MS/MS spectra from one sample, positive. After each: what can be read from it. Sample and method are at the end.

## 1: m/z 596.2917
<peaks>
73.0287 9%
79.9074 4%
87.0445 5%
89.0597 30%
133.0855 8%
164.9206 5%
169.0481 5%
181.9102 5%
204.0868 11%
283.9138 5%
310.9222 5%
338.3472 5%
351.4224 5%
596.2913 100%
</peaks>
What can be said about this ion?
Best ion formula, uncertain: C26H46NO14+. (p = 0.58). Observed at 4.8 min.
Possible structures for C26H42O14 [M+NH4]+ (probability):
- COC(=O)c1cc(OCCOCCOCCOCCO)c(OCCOCCOCCOCCO)cc1C(=O)OC (0.10)
- something else (0.90)
Peak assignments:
- 596.2913 C26H46NO14+ precursor
- 204.0868 C8H14NO5+
- 133.0855 C6H13O3+
- 89.0597 C4H9O2+
- 87.0445 C4H7O2+
- 73.0287 C3H5O2+

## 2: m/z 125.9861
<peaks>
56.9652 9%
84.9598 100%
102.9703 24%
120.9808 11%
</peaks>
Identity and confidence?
Probably not a sample metabolite as such: calcium adduct ion, CaC3H4NO2+. (p = 0.65). Observed at 4.8 min.

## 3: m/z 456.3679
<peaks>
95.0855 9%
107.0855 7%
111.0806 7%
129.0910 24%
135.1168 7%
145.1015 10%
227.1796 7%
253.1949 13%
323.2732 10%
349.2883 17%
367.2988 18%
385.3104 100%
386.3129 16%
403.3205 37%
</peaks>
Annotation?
Tentatively CC(O)C(O)CCC(C)C1CCC2C3C(O)CC4CC(O)CCC4(C)C3CC(O)C12C or a related isomer (C26H46O5, [M+NH4]+). (p = 0.52). Observed at 4.8 min.
Possible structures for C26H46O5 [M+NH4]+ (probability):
- CC(O)C(O)CCC(C)C1CCC2C3C(O)CC4CC(O)CCC4(C)C3CC(O)C12C (0.22)
- CC(CCC(O)CCO)C1CCC2C3C(O)CC4CC(O)CCC4(C)C3CC(O)C12C (0.13)
- something else (0.65)
Peak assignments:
- 403.3205 C26H43O3+ loss of 2 H2O + NH3
- 385.3104 C26H41O2+ loss of H9NO3
- 367.2988 C26H39O+ loss of H11NO4
- 323.2732 C24H35+
- 227.1796 C17H23+
- 145.1015 C11H13+
- 135.1168 C10H15+
- 129.0910 C7H13O2+
- 111.0806 C7H11O+
- 107.0855 C8H11+
- 95.0855 C7H11+

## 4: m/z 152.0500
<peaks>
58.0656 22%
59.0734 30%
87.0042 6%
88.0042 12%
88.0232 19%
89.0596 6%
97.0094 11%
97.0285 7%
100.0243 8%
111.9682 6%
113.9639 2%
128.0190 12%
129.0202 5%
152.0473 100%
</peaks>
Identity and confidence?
Fragments with one fitting formula: 89.0596 C4H9O2+, 58.0656 C3H8N+. Observed at 4.9 min.

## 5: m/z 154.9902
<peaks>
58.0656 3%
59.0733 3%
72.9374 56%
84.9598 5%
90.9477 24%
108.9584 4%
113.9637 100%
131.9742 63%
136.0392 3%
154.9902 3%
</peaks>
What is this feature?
Likely inorganic or metal-containing ion. (p = 0.80). Observed at 4.9 min.

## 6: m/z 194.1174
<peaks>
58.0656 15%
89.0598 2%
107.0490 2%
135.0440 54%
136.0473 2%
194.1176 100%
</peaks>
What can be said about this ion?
[M]+ of C11H16NO2; best candidate, uncertain: (4-carboxyphenyl)methyl-trimethylazanium, C[N+](C)(C)Cc1ccc(C(=O)O)cc1. (p = 0.58). Observed at 4.9 min.
Possible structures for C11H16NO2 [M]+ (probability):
- (4-carboxyphenyl)methyl-trimethylazanium, C[N+](C)(C)Cc1ccc(C(=O)O)cc1 (0.58)
- (3-carboxyphenyl)methyl-trimethylazanium, C[N+](C)(C)Cc1cccc(C(=O)O)c1 (0.06)
- something else (0.36)
Peak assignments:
- 194.1176 C11H16NO2+ precursor
- 135.0440 C8H7O2+ loss of C3H9N
- 107.0490 C7H7O+ loss of C4H9NO
- 58.0656 C3H8N+

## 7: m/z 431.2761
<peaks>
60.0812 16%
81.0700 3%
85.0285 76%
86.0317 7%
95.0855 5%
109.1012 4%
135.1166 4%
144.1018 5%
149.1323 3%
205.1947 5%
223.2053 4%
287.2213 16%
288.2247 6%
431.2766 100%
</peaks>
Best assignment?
[M+Na]+ of C24H40O5; best candidate, uncertain: cholic acid, CC(CCC(=O)O)C1CCC2C3C(O)CC4CC(O)CCC4(C)C3CC(O)C12C. Class: Steroids and steroid derivatives. This ion alone may not settle the call. (p = 0.56). Observed at 4.9 min.
Peak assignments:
- 431.2766 C24H40NaO5+ precursor
- 287.2213 C16H31O4+
- 223.2053 C15H27O+
- 205.1947 C15H25+
- 135.1166 C10H15+
- 109.1012 C8H13+
- 95.0855 C7H11+
- 85.0285 C4H5O2+
- 81.0700 C6H9+

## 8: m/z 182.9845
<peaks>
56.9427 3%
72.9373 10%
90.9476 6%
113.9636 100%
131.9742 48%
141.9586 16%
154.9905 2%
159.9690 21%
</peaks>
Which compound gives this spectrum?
Likely inorganic or metal-containing ion. (p = 0.80). Observed at 4.9 min.

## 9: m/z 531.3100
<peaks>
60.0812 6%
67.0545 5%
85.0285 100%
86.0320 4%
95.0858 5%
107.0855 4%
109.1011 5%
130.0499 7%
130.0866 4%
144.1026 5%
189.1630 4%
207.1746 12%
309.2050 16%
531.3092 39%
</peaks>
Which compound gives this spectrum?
Best ion formula, uncertain: C26H47N2O7S+. This ion alone may not settle the call. (p = 0.64). Observed at 5.0 min.
Peak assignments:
- 531.3092 C26H47N2O7S+ precursor
- 309.2050 C18H29O4+
- 207.1746 C14H23O+
- 144.1026 C7H14NO2+
- 130.0866 C6H12NO2+
- 130.0499 C5H8NO3+
- 109.1011 C8H13+
- 107.0855 C8H11+
- 95.0858 C7H11+
- 85.0285 C4H5O2+
- 67.0545 C5H7+
- 60.0812 C3H10N+

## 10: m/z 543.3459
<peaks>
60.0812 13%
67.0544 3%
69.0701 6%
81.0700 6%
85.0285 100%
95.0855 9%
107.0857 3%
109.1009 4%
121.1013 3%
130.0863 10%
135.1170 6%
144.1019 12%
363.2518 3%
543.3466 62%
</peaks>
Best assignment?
Tentative formulas, best first: C28H51N2O6S+ (97% of fragment height). Under C28H51N2O6S+: assigned ions: 144.1019 C7H14NO2+, 135.1170 C10H15+, 130.0863 C6H12NO2+, 95.0855 C7H11+, 85.0285 C4H5O2+, 81.0700 C6H9+, 69.0701 C5H9+, 60.0812 C3H10N+. Observed at 5.0 min.

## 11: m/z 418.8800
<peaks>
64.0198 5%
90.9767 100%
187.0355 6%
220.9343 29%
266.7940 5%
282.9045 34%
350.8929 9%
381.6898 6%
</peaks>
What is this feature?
Likely inorganic or metal-containing ion. (p = 0.80). Observed at 5.0 min.

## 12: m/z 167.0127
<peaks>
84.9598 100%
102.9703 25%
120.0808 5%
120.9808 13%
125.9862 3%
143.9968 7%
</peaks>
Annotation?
Likely inorganic or metal-containing ion. (p = 0.80). Observed at 5.1 min.

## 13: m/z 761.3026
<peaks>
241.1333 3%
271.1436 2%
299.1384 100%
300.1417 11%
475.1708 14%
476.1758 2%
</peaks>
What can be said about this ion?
Best ion formula, uncertain: C39H45N4O12+. (p = 0.62). Observed at 5.1 min.
Possible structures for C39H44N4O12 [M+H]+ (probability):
- Bilirubin glucuronide, C=CC1=C(C)C(=Cc2[nH]c(Cc3[nH]c(C=C4NC(=O)C(C)=C4C=C)c(C)c3CCC(=O)O)c(CCC(=O)OC3OC(C(=O)O)C(O)C(O)C3O)c2C)NC1=O (0.30)
- mono(glucosyluronic acid)bilirubin, C=CC1=C(C)C(=Cc2[nH]c(Cc3[nH]c(C=C4NC(=O)C(C)=C4C=C)c(C)c3CCC(=O)OC3OC(C(=O)O)C(O)C(O)C3O)c(CCC(=O)O)c2C)NC1=O (0.15)
- something else (0.55)
Peak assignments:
- 475.1708 C23H27N2O9+
- 299.1384 C17H19N2O3+

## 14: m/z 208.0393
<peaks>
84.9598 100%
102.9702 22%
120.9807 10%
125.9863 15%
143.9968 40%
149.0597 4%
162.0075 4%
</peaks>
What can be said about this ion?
Probably not a sample metabolite as such: calcium adduct ion, CaC7H10N3O2+. (p = 0.80). Observed at 5.1 min.

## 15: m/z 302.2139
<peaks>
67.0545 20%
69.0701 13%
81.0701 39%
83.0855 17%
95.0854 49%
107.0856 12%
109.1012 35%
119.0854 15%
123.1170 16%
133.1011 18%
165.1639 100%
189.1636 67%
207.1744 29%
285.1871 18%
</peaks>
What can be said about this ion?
Best ion formula, uncertain: C16H32NO2S+. This scan alone may not settle the call. (p = 0.78). Observed at 5.1 min.
Peak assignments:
- 207.1744 C14H23O+ loss of C2H9NOS
- 189.1636 C14H21+
- 165.1639 C12H21+
- 133.1011 C10H13+
- 123.1170 C9H15+
- 119.0854 C9H11+
- 109.1012 C8H13+
- 107.0856 C8H11+
- 95.0854 C7H11+
- 83.0855 C6H11+
- 81.0701 C6H9+
- 69.0701 C5H9+
- 67.0545 C5H7+

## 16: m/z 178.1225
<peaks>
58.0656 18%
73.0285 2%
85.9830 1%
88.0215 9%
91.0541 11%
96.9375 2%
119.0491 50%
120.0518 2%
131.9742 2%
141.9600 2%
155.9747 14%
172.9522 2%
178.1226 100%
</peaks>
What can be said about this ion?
Ion formula C11H16NO+; adduct and structure open. This scan alone may not settle the call. (p = 0.98). Observed at 5.2 min.
Possible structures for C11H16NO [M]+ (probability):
- trimethyl(phenacyl)azanium, C[N+](C)(C)CC(=O)c1ccccc1 (0.20)
- (3-formylphenyl)methyl-trimethylazanium, C[N+](C)(C)Cc1cccc(C=O)c1 (0.16)
- (2-formylphenyl)methyl-trimethylazanium, C[N+](C)(C)Cc1ccccc1C=O (0.15)
- (4-formylphenyl)methyl-trimethylazanium, C[N+](C)(C)Cc1ccc(C=O)cc1 (0.03)
- something else (0.46)
Peak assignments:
- 178.1226 C11H16NO+ precursor
- 119.0491 C8H7O+ loss of C3H9N
- 91.0541 C7H7+ loss of C4H9NO
- 58.0656 C3H8N+

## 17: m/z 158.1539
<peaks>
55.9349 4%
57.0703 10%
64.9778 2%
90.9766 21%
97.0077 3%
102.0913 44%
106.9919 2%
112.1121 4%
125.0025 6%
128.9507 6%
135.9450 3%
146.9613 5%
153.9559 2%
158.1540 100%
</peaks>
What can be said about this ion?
C9H20NO+; most likely C9H19NO as [M+H]+. No structure assigned. (p = 0.88). Observed at 5.3 min.
Possible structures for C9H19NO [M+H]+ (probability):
- 3-methyl-N-(2-methylpropyl)butanamide, CC(C)CNC(=O)CC(C)C (0.06)
- N-(2-methylpropyl)pentanamide, CCCCC(=O)NCC(C)C (0.06)
- N,N-dibutylformamide, CCCCN(C=O)CCCC (0.05)
- something else (0.83)
Peak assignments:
- 158.1540 C9H20NO+ precursor
- 112.1121 C7H14N+ loss of C2H6O
- 102.0913 C5H12NO+ loss of C4H8
- 57.0703 C4H9+

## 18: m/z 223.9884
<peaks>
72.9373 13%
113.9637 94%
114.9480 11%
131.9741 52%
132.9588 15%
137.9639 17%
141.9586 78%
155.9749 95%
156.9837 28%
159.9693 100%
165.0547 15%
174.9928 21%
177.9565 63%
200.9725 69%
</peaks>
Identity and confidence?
Likely inorganic or metal-containing ion. (p = 0.80). Observed at 5.3 min.

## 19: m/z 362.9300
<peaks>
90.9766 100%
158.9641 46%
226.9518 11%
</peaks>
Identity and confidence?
Probably not a sample metabolite as such: salt cluster ion, C2H9O10SNa6+. (p = 0.97). Observed at 5.4 min.

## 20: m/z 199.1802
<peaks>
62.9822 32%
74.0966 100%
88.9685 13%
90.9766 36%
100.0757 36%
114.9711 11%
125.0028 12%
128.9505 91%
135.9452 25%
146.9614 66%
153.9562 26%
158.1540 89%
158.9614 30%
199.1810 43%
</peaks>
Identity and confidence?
Best ion formula, uncertain: C11H23N2O+. Some main peaks are unassigned, so the spectrum may be mixed. Observed at 5.4 min.

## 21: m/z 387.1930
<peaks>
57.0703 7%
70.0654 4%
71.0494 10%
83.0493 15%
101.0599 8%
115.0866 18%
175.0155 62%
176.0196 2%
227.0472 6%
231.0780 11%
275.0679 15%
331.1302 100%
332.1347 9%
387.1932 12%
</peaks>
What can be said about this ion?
Best ion formula, uncertain: C19H32O6P+. (p = 0.66). Observed at 5.4 min.
Possible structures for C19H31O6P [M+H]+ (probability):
- CC(C)(C)c1ccc(OP2(=O)OCC(CO)(CO)CO2)c(C(C)(C)C)c1 (in silico) (0.18)
- something else (0.82)
Peak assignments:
- 387.1932 C19H32O6P+ precursor
- 331.1302 C15H24O6P+ loss of C4H8
- 275.0679 C11H16O6P+
- 231.0780 C10H16O4P+
- 227.0472 C10H12O4P+
- 175.0155 C6H8O4P+
- 101.0599 C5H9O2+
- 83.0493 C5H7O+
- 71.0494 C4H7O+
- 57.0703 C4H9+

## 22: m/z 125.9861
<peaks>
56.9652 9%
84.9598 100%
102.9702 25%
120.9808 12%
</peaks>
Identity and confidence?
Probably not a sample metabolite as such: calcium adduct ion, CaC3H4NO2+. (p = 0.65). Observed at 5.4 min.

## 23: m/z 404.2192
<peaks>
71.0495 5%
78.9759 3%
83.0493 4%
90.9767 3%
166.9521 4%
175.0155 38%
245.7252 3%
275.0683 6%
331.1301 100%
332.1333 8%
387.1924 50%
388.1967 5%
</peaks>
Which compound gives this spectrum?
Likely metal adduct ion. (p = 0.57). Observed at 5.4 min.

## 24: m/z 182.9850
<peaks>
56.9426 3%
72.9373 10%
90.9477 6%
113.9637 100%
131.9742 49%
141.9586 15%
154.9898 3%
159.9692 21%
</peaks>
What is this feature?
Likely inorganic or metal-containing ion. (p = 0.80). Observed at 5.4 min.

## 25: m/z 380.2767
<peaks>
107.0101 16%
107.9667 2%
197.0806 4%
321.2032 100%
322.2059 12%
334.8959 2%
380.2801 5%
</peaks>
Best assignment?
Probably CAR 13:0, C20H39NO4, as [M+Na]+. (p = 0.75). Observed at 5.5 min.
Peak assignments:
- 380.2801 C20H39NNaO4+ precursor
- 321.2032 C17H30NaO4+ loss of C3H9N
- 107.0101 C4H4NaO2+

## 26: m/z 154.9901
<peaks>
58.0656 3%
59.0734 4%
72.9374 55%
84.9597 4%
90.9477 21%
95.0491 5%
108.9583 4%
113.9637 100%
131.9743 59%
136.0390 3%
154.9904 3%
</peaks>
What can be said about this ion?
Likely inorganic or metal-containing ion. (p = 0.80). Observed at 5.5 min.

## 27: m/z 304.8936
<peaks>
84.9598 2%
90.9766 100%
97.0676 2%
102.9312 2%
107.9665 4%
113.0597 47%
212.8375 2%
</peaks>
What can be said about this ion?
Likely inorganic or metal-containing ion. (p = 0.80). Observed at 5.5 min.

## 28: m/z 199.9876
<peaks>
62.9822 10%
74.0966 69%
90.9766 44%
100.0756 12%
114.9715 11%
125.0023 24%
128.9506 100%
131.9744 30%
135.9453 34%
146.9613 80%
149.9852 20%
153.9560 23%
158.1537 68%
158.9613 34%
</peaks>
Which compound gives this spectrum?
Likely inorganic or metal-containing ion. (p = 0.80). Observed at 5.5 min.

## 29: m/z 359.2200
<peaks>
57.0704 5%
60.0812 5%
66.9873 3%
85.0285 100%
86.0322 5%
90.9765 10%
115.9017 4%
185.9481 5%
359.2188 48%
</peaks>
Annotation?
Best ion formula, uncertain: C20H32NaO4+. This scan alone may not settle the call. (p = 0.76). Observed at 5.6 min.
Peak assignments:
- 359.2188 C20H32NaO4+ precursor
- 85.0285 C4H5O2+
- 57.0704 C4H9+

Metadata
Source: Homo sapiens
Acquired on: Q Exactive
Preparation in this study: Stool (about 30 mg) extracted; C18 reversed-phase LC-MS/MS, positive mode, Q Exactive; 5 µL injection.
Material: feces
Clinical group: inflammatory bowel disease
Method: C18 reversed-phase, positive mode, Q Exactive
Study: SEED - Hyperbaric
